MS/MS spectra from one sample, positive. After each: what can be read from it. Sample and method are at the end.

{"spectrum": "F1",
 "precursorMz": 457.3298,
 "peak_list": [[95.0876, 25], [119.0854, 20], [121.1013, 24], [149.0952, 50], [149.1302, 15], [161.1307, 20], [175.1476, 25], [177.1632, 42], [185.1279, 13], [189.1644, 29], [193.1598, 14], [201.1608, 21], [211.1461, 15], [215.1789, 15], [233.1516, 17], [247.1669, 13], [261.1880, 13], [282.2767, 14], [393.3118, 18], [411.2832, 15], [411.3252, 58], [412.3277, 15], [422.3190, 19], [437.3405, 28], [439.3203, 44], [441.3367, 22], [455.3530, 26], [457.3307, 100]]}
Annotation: The ion is C29H45O4+. A better scan would help confirm this. It comes off at 413 s.

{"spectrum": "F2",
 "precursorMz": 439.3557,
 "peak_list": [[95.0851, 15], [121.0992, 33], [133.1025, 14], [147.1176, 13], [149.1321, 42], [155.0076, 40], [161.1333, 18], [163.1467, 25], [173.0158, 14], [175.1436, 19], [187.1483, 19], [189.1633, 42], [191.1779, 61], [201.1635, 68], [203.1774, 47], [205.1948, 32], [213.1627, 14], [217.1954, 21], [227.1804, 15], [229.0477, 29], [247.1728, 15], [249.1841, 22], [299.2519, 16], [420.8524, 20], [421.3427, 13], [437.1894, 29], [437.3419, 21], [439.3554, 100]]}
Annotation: The ion is C30H47O2+. It comes off at 415 s.

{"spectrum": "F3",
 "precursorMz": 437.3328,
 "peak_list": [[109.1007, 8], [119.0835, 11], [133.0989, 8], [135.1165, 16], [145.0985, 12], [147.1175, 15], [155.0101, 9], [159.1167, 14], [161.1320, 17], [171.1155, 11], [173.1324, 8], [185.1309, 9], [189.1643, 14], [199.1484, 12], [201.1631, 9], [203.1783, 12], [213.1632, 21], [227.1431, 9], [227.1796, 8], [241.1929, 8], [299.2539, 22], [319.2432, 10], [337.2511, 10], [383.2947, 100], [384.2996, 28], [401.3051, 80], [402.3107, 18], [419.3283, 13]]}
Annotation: By mass alone: 173.1324 C13H17+, 161.1320 C12H17+, 159.1167 C12H15+, 135.1165 C10H15+, 109.1007 C8H13+. It comes off at 409 s.

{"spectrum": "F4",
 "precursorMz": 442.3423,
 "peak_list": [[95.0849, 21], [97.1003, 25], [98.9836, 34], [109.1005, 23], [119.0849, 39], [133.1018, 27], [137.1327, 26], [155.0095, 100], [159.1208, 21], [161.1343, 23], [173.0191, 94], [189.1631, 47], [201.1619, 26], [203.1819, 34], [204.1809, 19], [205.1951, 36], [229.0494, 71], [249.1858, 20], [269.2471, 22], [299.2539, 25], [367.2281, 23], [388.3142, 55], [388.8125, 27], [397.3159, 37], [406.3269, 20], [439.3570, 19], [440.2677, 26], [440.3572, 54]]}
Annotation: By mass alone: 137.1327 C10H17+, 119.0849 C9H11+, 109.1005 C8H13+, 97.1003 C7H13+, 95.0849 C7H11+. It comes off at 412 s.

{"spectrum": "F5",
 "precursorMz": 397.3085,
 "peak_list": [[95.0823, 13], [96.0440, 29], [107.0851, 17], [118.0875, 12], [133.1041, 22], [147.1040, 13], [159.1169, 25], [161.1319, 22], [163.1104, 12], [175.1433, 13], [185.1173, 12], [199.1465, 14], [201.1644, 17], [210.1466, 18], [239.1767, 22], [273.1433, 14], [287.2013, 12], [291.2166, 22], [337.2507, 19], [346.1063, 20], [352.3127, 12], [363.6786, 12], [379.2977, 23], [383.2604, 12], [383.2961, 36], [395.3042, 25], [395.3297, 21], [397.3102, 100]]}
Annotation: Best ion formula, uncertain: C27H41O2+. A better scan would help confirm this. It comes off at 407 s.

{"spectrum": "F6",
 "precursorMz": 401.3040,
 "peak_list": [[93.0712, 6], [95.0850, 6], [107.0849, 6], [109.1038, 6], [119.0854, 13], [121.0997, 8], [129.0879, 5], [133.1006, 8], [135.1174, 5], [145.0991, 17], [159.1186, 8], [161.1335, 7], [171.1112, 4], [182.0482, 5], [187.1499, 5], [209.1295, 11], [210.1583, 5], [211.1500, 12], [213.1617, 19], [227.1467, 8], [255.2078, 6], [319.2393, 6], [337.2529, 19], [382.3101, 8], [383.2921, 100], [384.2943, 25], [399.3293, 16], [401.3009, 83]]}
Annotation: Mass differences fit H2O to 383.2921. Ranked ion formulas (unconfirmed): C26H41O3+ (score 0.91, explains 36%). Under C26H41O3+: fragment formulas: 383.2921 C26H39O2+, 337.2529 C24H33O+, 135.1174 C10H15+, 133.1006 C10H13+, 119.0854 C9H11+, 107.0849 C8H11+, 95.0850 C7H11+. It comes off at 408 s.

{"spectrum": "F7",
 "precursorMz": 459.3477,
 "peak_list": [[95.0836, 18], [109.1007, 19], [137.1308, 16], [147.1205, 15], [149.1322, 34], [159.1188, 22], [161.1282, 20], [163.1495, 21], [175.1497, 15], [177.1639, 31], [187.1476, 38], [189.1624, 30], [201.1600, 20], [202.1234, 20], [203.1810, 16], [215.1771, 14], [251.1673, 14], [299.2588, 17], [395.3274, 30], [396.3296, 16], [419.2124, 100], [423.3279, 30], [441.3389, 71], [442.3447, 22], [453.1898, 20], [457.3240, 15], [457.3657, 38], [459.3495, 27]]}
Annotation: Best ion formula, uncertain: C29H47O4+. Much of the strong signal is not assigned to this ion. It comes off at 403 s.

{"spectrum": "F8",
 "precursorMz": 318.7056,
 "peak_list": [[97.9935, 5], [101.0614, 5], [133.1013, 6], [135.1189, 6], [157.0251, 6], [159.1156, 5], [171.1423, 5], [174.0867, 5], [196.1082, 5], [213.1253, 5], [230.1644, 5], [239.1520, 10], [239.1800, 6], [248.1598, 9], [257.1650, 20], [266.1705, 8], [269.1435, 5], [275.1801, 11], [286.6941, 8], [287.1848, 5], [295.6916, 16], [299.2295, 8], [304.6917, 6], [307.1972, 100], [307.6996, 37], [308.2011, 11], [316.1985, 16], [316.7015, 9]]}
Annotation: Not annotated. It comes off at 416 s.

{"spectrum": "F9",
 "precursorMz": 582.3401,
 "peak_list": [[121.1009, 10, "C9H13+"], [135.1147, 9], [146.0599, 54, "C9H8NO+"], [147.0628, 8], [157.1016, 7, "C12H13+"], [174.0526, 33], [188.0664, 7], [192.0654, 100, "C10H10NO3+"], [193.0734, 13, "C10H11NO3+•"], [197.1149, 5], [227.1404, 5], [247.1692, 6, "C16H23O2+"], [252.2561, 6], [269.1024, 9], [286.0664, 11], [350.1543, 5], [355.2631, 50, "C24H35O2+"], [356.2628, 19], [416.1022, 5], [497.2931, 11], [515.3049, 10], [533.3139, 19, "C33H43NO5+•"], [543.3171, 5], [546.3231, 15], [561.3149, 17], [562.3102, 6], [564.3326, 9], [579.3951, 5]]}
Annotation: Best ion formula, uncertain: C34H48NO7+. A better scan would help confirm this. (p = 0.60). It comes off at 402 s.

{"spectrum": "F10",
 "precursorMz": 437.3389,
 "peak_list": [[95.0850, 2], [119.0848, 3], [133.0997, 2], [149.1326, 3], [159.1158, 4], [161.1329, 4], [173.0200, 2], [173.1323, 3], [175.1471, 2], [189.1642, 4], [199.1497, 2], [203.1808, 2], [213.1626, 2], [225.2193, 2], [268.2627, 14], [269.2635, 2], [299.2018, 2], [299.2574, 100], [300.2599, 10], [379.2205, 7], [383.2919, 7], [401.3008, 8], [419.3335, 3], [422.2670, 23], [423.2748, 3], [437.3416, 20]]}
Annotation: Best ion formula, uncertain: C30H45O2+. A better scan would help confirm this. Much of the strong signal is not assigned to this ion. It comes off at 406 s.

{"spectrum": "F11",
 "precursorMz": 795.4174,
 "peak_list": [[121.1013, 5, "C9H13+"], [133.1013, 4, "C10H13+"], [141.0182, 22, "C6H5O4+"], [159.0286, 19, "C6H7O5+"], [163.1504, 5], [171.0254, 4], [175.1472, 4, "C13H19+"], [177.0385, 10, "C6H9O6+"], [189.1629, 7, "C14H21+"], [191.1775, 29], [192.1824, 7], [203.1780, 32, "C15H23+"], [205.1968, 3], [217.0391, 6], [249.1821, 15], [263.0396, 14, "C9H11O9+"], [281.0510, 19], [299.2505, 5], [339.0547, 27, "C11H15O12+"], [357.0644, 6, "C11H17O13+"], [381.2572, 4], [393.3535, 13], [411.3603, 5, "C29H47O+"], [437.1921, 3], [439.3552, 100, "C30H47O2+"], [440.3610, 34], [441.3656, 6], [495.2485, 3]]}
Annotation: Tentatively Betavulgaroside IV, CC1(C)CCC2(C(=O)O)CCC3(C)C(=CCC4C5(C)CCC(OC6OC(C(=O)O)C(O)C(OC(OCC(=O)O)C(O)C(=O)O)C6O)C(C)(C)C5CCC43C)C2C1 or a related isomer (C41H62O15, [M+H]+). (p = 0.67). It comes off at 394 s.
Candidates for C41H62O15 [M+H]+, with the chance of each: Betavulgaroside IV, CC1(C)CCC2(C(=O)O)CCC3(C)C(=CCC4C5(C)CCC(OC6OC(C(=O)O)C(O)C(OC(OCC(=O)O)C(O)C(=O)O)C6O)C(C)(C)C5CCC43C)C2C1, p=0.67; other, p=0.33

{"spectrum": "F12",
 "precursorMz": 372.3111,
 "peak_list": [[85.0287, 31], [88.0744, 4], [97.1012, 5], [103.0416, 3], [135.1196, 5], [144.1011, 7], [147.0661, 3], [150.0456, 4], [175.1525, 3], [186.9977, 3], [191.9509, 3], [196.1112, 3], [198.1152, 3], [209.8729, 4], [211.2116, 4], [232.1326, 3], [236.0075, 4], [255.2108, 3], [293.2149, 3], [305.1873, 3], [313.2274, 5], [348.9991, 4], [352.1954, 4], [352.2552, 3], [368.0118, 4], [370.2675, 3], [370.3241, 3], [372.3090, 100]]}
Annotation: The ion is C21H42NO4+. A better scan would help confirm this. It comes off at 407 s.

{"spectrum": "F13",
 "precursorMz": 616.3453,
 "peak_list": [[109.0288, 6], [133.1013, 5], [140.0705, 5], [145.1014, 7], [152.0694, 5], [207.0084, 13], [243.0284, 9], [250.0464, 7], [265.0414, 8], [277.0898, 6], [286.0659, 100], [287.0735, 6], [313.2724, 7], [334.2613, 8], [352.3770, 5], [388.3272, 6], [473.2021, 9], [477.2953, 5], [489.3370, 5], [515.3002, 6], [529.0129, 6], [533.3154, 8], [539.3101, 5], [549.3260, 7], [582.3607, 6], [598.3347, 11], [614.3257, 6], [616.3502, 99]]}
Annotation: Mass differences fit H2O to 598.3347. By mass alone: 145.1014 C11H13+, 140.0705 C7H10NO2+, 133.1013 C10H13+. It comes off at 413 s.

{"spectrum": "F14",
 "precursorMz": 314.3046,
 "peak_list": [[81.0711, 3], [85.0834, 4], [86.0602, 10, "C4H8NO+"], [97.0835, 3], [100.0754, 8, "C5H10NO+"], [100.1219, 3], [109.0751, 3], [146.0649, 3], [149.0728, 4], [161.1314, 3], [171.0948, 4], [173.1377, 3], [175.1485, 3], [199.1451, 4], [211.0270, 4], [212.2387, 3], [213.1627, 2], [233.0739, 3], [254.1652, 2], [266.2764, 3], [271.1565, 3], [271.2151, 3], [278.2804, 5], [296.2944, 100, "C19H38NO+ (loss of H2O)"], [296.9065, 3], [297.2955, 14], [305.6701, 3], [314.3046, 87, "precursor"]]}
Annotation: Likely formula C19H39NO2 ([M+H]+, ion C19H40NO2+). A better scan would help confirm this. (p = 0.71). It comes off at 418 s.

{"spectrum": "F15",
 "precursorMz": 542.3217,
 "peak_list": [[86.0975, 5], [87.1034, 2], [95.0860, 2, "C7H11+"], [104.1067, 36, "C5H14NO+"], [105.1113, 2], [146.9806, 3, "C2H5NaO4P+"], [184.0733, 5], [337.2116, 2], [337.2738, 5, "C21H37O3+"], [442.4922, 2], [483.2477, 50, "C23H41NaO7P+ (loss of C3H9N)"], [484.2511, 12], [497.3578, 2], [498.3105, 3], [498.3656, 20], [498.4980, 2], [499.3626, 4], [502.3278, 2, "C26H49NO6P+ (loss of HNaO)"], [519.0133, 2], [522.8568, 2], [523.2195, 3], [526.3344, 2], [539.3151, 15], [539.3688, 2], [539.8212, 12], [540.3381, 5], [540.3906, 3], [542.3215, 100, "precursor"]]}
Annotation: A weak lead: LPC 18:2, C26H50NO7P, [M+Na]+. (p = 0.58). It comes off at 418 s.

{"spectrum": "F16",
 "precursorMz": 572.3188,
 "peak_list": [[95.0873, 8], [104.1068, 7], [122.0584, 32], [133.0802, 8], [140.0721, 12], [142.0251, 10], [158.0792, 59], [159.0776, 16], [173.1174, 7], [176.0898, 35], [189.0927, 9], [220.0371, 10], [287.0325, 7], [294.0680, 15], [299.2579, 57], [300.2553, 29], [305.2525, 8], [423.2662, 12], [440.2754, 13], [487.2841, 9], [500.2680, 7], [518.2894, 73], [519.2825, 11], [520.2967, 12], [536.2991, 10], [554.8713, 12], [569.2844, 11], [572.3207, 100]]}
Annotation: Mass differences fit C5H8O4 to 440.2754. By mass alone: 173.1174 C9H17O3+, 104.1068 C5H14NO+. It comes off at 394 s.

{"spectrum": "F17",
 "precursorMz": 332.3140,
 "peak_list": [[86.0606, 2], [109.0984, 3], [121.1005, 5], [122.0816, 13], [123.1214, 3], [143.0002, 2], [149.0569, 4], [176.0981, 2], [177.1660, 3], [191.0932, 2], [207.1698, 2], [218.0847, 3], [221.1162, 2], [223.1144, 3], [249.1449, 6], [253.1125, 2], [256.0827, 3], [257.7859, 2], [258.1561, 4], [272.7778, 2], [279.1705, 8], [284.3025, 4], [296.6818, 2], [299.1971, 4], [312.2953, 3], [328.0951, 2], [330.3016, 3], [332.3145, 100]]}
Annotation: Best ion formula, uncertain: C19H42NO3+. A better scan would help confirm this. It comes off at 402 s.

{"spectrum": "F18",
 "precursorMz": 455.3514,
 "peak_list": [[95.0852, 13, "C7H11+"], [107.0861, 8, "C8H11+"], [119.0839, 7], [121.1009, 16, "C9H13+"], [123.1169, 7, "C9H15+"], [133.1001, 7, "C10H13+"], [135.1147, 13], [147.1179, 11], [159.1156, 13, "C12H15+"], [161.1319, 14, "C12H17+"], [165.1249, 7], [175.1489, 10], [189.1636, 8, "C14H21+"], [193.1580, 13, "C13H21O+"], [203.1767, 9], [207.1748, 9, "C14H23O+"], [213.1648, 9], [219.1759, 7], [241.1599, 7], [261.1839, 37, "C17H25O2+"], [289.2202, 7], [383.2900, 13], [401.3073, 9], [409.3434, 7], [419.3326, 15], [437.3412, 67, "C30H45O2+ (loss of H2O)"], [438.3433, 13], [455.3533, 100, "precursor"]]}
Annotation: Likely formula C30H46O3 ([M+H]+, ion C30H47O3+). (p = 0.73). It comes off at 410 s.

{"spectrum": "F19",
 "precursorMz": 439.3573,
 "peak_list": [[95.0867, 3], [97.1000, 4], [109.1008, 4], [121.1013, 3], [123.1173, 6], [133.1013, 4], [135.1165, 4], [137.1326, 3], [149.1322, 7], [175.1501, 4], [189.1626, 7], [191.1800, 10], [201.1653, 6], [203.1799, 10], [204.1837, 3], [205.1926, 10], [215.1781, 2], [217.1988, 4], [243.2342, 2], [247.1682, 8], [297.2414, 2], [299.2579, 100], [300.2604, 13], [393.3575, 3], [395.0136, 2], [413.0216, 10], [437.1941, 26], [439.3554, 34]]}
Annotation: The ion is C30H47O2+. A better scan would help confirm this. Much of the strong signal is not assigned to this ion. It comes off at 391 s.

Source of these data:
Species: Mus musculus
Mass spectrometer: Bruker impact HD (Q-TOF)
Material: feces
Time: embryonic day 17.5
Dataset: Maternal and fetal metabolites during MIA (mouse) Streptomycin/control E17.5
